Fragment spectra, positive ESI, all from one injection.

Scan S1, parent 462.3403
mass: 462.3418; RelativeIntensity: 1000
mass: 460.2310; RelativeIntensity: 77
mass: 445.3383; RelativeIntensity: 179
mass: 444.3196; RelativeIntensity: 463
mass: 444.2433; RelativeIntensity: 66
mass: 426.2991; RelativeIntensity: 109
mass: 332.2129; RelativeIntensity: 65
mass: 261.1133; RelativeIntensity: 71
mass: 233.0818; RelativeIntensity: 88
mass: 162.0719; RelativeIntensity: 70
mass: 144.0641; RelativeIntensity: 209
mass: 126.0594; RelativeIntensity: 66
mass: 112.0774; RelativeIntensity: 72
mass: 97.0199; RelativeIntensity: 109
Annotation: Ion formula C24H48NO7+; adduct and structure open. A better scan would help confirm this. RT = 4.5 min

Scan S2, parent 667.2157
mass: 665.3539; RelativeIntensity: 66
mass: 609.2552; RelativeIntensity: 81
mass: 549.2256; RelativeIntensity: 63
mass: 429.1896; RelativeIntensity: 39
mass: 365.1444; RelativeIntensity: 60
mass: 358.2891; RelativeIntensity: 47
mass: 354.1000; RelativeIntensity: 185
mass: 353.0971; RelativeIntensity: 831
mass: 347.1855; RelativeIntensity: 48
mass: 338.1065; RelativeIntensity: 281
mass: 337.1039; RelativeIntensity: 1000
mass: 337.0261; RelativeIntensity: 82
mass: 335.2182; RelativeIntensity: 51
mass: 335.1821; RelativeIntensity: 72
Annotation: Formula candidates: C38H35O11+ 0.21. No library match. RT = 4.7 min

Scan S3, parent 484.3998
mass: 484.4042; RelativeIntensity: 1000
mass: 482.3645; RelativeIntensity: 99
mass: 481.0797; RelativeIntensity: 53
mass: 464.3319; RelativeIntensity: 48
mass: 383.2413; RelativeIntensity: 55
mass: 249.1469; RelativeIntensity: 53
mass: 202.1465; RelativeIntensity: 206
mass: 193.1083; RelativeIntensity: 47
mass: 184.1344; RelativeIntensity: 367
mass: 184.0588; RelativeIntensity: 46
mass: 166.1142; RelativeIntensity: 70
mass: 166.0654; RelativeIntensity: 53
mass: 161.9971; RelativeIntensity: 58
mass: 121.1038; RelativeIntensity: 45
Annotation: Best ion formula, uncertain: C28H54NO5+. RT = 5.3 min

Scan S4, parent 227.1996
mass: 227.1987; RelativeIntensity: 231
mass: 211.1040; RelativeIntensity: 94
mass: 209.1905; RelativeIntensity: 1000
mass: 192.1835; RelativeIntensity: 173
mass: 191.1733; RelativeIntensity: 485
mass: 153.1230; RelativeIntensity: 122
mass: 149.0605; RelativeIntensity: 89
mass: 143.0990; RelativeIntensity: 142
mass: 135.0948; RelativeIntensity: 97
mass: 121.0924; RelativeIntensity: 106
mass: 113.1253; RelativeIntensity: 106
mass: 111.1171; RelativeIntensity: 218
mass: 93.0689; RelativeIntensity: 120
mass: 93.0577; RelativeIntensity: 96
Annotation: C14H27O2+; most likely C14H26O2 as [M+H]+. No structure assigned. Estimated probability 0.86. RT = 5.3 min.
Annotated peaks: 93.0689 C7H9+; 111.1171 C8H15+; 209.1905 C14H25O+; 227.1987 C14H27O2+ (precursor)

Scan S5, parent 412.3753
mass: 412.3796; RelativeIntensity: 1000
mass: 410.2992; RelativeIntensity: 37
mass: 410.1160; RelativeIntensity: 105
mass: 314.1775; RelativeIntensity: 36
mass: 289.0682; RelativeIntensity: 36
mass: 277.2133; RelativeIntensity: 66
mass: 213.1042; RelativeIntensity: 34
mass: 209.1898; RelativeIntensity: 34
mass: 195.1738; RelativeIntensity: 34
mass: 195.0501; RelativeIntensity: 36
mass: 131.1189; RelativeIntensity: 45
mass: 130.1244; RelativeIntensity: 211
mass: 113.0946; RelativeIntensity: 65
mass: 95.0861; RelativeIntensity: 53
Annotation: Fragments with one fitting formula: 130.1244 C7H16NO+, 95.0861 C7H11+. No confident formula. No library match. RT = 5.7 min

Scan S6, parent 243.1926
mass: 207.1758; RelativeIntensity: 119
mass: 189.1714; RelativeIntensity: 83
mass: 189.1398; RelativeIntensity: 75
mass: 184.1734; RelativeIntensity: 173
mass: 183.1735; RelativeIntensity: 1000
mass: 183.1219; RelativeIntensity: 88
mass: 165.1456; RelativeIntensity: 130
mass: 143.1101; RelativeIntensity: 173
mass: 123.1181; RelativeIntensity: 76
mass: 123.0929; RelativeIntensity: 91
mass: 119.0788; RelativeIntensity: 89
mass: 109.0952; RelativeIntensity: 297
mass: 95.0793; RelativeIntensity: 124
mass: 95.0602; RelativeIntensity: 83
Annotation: Losses from the precursor: C2H4O2 to 183.1735, C6H6 to 165.1456. Fragments with one fitting formula: 123.1181 C9H15+. No confident formula. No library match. RT = 5.9 min

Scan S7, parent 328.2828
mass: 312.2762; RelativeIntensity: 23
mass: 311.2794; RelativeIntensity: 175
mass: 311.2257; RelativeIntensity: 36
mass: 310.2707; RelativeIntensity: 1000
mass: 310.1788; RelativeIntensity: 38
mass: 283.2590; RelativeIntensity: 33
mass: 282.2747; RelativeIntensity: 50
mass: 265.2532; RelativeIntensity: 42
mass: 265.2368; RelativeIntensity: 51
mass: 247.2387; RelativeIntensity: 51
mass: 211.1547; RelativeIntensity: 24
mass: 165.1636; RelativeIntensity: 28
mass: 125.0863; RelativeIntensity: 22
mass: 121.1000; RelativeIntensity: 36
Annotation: C19H38NO3+; most likely C19H37NO3 as [M+H]+. No structure assigned. Estimated probability 0.78. RT = 6.1 min.
Annotated peaks: 265.2532 C18H33O+; 310.2707 C19H36NO2+

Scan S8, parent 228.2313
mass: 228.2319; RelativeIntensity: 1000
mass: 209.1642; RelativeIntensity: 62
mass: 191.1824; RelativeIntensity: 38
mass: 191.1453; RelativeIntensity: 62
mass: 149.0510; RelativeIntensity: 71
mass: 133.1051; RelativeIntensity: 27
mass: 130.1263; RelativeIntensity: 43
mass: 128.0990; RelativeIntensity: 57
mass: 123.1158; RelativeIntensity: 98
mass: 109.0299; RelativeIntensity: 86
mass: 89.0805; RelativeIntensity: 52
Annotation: Best ion formula, uncertain: C14H30NO+. RT = 6.4 min

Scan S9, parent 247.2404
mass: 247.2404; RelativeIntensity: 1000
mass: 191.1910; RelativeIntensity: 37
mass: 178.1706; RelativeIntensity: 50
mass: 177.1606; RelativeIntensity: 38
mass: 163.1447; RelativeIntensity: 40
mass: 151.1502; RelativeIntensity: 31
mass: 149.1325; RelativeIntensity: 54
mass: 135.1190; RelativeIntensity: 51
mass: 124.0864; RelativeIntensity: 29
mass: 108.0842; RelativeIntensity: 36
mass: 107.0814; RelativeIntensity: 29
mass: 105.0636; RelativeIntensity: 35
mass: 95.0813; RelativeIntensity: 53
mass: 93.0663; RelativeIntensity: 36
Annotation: Best ion formula, uncertain: C18H31+. RT = 6.5 min

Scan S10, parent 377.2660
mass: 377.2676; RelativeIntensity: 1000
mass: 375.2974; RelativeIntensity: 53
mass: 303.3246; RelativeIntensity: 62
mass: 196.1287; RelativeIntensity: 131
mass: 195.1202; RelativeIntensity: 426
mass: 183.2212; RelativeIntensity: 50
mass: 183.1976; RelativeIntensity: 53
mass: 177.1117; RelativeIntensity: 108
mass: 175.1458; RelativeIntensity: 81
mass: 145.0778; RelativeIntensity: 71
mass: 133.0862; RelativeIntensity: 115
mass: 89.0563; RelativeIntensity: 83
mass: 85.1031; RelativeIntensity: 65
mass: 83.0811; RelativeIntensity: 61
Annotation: Best ion formula, uncertain: C21H38NaO4+. This ion alone may not settle the call. RT = 6.9 min

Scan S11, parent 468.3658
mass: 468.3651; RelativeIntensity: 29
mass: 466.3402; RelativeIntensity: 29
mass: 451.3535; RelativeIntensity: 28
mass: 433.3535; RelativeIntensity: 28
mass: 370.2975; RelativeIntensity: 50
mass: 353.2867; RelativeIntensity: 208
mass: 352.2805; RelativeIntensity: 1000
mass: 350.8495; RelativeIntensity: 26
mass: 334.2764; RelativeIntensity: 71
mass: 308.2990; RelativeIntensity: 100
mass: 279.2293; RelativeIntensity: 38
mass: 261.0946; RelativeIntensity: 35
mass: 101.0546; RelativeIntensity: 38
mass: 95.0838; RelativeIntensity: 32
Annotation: Formula candidates: C27H50NO5+ 0.50. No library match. RT = 7.0 min

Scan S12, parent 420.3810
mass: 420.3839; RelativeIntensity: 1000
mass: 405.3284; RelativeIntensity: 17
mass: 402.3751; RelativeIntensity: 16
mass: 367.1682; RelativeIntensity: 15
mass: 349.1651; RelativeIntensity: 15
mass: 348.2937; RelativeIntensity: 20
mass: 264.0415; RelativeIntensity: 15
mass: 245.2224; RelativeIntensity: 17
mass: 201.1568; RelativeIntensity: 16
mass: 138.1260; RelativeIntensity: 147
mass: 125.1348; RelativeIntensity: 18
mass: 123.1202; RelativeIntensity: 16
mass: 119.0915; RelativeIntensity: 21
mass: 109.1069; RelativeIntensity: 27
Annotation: Best ion formula, uncertain: C27H50NO2+. Estimated probability 0.50. RT = 8.6 min.
Annotated peaks: 138.1260 C9H16N+; 348.2937 C22H38NO2+; 402.3751 C27H48NO+; 420.3839 C27H50NO2+ (precursor)

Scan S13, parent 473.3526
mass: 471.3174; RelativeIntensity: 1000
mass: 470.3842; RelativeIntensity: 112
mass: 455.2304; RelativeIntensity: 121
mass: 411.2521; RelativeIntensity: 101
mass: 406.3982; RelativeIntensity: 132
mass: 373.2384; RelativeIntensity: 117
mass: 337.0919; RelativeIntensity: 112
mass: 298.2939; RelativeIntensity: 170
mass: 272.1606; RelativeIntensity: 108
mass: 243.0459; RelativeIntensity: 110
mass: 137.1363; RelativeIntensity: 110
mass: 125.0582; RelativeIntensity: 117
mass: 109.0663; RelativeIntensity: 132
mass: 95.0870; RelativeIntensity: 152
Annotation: Best ion formula, uncertain: C28H50NaO4+. This ion alone may not settle the call. RT = 8.7 min

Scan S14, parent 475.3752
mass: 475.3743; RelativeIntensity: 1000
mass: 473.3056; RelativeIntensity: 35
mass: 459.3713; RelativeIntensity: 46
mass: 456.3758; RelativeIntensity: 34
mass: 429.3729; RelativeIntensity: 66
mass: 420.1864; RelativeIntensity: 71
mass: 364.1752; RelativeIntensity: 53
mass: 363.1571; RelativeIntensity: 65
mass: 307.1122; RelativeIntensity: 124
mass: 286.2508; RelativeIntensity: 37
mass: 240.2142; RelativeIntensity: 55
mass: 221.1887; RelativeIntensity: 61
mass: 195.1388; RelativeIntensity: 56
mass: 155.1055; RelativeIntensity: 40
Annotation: Best ion formula, uncertain: C28H52NaO4+. This ion alone may not settle the call. RT = 9.0 min

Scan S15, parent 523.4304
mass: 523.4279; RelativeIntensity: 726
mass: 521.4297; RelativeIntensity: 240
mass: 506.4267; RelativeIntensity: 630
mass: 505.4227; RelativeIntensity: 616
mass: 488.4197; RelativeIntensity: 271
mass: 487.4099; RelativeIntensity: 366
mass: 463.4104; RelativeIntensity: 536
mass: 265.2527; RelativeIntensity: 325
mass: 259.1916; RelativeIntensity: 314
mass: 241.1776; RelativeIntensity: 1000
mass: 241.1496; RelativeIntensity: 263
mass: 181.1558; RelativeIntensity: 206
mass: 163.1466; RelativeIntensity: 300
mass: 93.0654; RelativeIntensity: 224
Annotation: Losses from the precursor: H2O to 505.4227, 2 H2O to 487.4099, C2H4O2 to 463.4104. No confident formula. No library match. RT = 9.0 min

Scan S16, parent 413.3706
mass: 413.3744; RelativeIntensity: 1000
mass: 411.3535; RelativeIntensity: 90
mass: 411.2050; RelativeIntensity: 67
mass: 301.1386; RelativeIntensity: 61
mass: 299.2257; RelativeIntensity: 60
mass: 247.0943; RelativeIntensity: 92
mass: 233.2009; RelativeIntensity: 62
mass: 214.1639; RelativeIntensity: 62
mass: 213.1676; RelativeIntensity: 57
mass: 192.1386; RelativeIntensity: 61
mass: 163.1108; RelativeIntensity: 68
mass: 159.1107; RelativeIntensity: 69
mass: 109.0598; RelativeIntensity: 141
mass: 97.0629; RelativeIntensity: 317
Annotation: Formula candidates: C24H49N2O3+ 0.37. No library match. RT = 9.8 min

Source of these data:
Source given for the study: environmental samples
MS platform: maXis
Study design: Soil swabs were collected near human cadavers placed outdoors at three facilities across four seasons to follow metabolite changes during decomposition. Blank swabs and solvent blanks were included.
Sample: setting: temperate forest facility; method: reverse phase C18, positive ESI, maXis II; material: soil swab near human cadaver; treatment: cadaver decomposition
Data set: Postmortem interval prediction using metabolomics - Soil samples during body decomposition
